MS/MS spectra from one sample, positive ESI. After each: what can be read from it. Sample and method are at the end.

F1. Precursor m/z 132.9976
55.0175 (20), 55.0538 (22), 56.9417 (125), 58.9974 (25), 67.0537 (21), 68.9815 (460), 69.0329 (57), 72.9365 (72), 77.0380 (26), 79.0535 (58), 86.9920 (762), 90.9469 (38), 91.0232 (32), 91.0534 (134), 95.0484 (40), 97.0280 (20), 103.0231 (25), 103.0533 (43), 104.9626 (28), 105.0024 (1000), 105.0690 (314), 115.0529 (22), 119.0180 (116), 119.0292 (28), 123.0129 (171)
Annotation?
Reads as magnesium adduct ion (MgC2H5O5+). (p = 0.77). RT = 49 s

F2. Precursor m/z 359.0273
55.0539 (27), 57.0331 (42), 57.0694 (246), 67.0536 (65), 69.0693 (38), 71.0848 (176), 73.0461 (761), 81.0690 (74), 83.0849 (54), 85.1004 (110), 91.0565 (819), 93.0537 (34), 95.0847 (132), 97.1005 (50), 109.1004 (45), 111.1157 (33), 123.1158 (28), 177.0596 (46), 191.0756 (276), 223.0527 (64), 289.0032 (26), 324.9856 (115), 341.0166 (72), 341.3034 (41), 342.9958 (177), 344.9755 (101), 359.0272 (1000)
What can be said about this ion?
Small ions: 109.1004 C8H13+, 97.1005 C7H13+, 95.0847 C7H11+, 85.1004 C6H13+, 83.0849 C6H11+, 81.0690 C6H9+, 71.0848 C5H11+, 67.0536 C5H7+, 57.0694 C4H9+, 57.0331 C3H5O+. RT = 52 s

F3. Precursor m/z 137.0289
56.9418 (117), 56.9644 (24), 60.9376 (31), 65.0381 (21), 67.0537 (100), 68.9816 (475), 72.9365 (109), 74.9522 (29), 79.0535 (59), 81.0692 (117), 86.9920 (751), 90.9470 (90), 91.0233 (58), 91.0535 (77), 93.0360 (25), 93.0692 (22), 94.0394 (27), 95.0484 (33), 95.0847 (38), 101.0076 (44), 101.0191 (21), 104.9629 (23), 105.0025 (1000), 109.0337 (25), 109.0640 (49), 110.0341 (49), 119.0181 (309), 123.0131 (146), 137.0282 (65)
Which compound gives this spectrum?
Reads as magnesium adduct ion (MgC2H9O5+). This scan alone may not settle the call. (p = 0.78). RT = 48 s

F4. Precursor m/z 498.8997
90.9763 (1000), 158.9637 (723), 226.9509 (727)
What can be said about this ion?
Reads as salt cluster ion (C7H3O10F6Na6+). (p = 0.96). RT = 53 s

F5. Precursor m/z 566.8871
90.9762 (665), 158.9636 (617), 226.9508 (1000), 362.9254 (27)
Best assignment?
Reads as inorganic or metal-containing ion. (p = 0.80). RT = 53 s

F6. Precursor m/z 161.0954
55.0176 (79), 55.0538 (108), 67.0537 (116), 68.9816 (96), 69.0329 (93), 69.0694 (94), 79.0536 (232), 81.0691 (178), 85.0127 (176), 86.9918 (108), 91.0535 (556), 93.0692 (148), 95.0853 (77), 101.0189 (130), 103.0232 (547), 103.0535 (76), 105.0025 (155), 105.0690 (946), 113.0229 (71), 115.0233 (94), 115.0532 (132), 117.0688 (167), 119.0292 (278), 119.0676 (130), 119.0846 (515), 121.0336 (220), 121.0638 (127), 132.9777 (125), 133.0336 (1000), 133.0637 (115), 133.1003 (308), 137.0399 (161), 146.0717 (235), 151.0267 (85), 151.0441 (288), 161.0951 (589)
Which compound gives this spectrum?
Ion formula C11H13O+; adduct and structure open. (p = 1.00). RT = 50 s.
Annotated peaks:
55.0176: C3H3O+
55.0538: C4H7+
67.0537: C5H7+
69.0329: C4H5O+
69.0694: C5H9+
79.0536: C6H7+
81.0691: C6H9+
91.0535: C7H7+
93.0692: C7H9+
95.0853: C7H11+
103.0535: C8H7+
105.0690: C8H9+
115.0532: C9H7+
117.0688: C9H9+
119.0846: C9H11+
121.0638: C8H9O+
133.0637: C9H9O+
133.1003: C10H13+
146.0717: C10H10O+•
161.0951: C11H13O+ precursor

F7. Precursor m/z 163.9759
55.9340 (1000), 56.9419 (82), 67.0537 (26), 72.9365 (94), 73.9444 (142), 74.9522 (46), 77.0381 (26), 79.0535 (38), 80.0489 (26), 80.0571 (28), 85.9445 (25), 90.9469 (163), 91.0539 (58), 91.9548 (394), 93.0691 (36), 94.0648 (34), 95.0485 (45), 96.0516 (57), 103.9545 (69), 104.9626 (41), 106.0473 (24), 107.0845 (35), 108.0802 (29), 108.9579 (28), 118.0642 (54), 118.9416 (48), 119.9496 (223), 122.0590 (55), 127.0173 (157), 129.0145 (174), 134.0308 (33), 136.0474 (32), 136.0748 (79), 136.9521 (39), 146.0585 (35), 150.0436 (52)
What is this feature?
Reads as inorganic or metal-containing ion. (p = 0.80). RT = 51 s

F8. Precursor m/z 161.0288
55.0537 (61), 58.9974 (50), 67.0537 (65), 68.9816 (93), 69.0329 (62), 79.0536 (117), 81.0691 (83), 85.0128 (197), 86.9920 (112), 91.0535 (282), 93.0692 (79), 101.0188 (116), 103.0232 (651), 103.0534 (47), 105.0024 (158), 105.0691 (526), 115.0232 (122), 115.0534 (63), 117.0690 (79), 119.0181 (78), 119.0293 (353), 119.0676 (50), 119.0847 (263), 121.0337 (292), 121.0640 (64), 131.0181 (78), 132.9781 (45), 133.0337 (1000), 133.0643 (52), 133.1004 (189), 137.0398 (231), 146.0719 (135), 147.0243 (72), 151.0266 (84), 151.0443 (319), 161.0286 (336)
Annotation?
Precursor loses CO to 133.0337, CH2O2 to 115.0232. Small ions: 115.0534 C9H7+. RT = 48 s

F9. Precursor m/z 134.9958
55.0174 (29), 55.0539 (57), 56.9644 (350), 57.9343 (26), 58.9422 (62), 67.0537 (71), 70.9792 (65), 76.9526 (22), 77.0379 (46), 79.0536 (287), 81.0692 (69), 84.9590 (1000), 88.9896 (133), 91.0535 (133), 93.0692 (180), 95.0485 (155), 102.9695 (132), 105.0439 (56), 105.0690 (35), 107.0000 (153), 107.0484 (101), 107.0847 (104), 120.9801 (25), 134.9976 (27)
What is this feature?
Reads as calcium adduct ion (CaC2H7O4+). (p = 0.78). RT = 49 s

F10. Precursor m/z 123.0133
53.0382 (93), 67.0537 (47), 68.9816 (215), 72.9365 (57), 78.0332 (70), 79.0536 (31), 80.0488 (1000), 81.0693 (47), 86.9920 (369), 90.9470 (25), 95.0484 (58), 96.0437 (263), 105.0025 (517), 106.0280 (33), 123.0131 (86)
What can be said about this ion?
Precursor loses H2O to 105.0025, 2 H2O to 86.9920, 3 H2O to 68.9816. Small ions: 78.0332 C5H4N+. RT = 48 s

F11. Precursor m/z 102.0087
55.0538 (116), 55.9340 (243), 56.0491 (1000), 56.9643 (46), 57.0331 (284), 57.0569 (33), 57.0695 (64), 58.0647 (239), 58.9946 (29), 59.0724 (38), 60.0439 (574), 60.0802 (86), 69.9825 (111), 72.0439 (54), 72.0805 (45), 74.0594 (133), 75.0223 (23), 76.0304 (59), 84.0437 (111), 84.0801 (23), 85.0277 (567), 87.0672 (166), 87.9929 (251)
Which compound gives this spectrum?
Precursor loses CH4O to 69.9825. RT = 49 s

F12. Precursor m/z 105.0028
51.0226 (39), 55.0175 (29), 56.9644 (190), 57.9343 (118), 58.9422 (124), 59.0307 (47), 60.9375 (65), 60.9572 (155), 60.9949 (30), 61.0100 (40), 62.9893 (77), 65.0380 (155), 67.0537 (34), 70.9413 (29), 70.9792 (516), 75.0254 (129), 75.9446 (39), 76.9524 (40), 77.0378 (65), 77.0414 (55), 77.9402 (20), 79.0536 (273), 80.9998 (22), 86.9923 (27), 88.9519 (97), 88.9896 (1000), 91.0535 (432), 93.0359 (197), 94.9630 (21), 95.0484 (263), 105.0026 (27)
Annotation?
No confident match or formula. RT = 48 s

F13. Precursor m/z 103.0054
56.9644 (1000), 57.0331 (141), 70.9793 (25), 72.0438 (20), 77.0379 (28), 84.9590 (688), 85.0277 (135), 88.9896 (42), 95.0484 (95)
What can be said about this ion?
Reads as inorganic or metal-containing ion. (p = 0.80). RT = 49 s

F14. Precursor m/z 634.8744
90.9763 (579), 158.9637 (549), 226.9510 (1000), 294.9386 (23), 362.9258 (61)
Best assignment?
Reads as inorganic or metal-containing ion. (p = 0.80). RT = 53 s

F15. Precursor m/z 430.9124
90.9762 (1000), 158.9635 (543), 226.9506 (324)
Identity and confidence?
Reads as salt cluster ion (C6H6O12Na7+). (p = 0.84). RT = 53 s

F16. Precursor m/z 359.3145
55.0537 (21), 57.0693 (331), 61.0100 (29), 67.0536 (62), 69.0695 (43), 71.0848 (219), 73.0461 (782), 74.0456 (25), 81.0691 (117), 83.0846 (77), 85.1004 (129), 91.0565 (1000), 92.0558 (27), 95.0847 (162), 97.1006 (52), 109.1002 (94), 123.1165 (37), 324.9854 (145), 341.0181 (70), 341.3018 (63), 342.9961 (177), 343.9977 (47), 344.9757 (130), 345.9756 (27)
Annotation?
Ion formula C21H43O4+; adduct and structure open. Some main peaks are unassigned, so the spectrum may be mixed. RT = 49 s

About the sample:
Species: Homo sapiens
MS platform: Orbitrap Fusion Lumos
Extract: cold ethanol protein precipitation
Method: C18 HSS T3, positive mode
Group: suite 2 material C
Material: plasma (NIST RM 8231 suite)
Project: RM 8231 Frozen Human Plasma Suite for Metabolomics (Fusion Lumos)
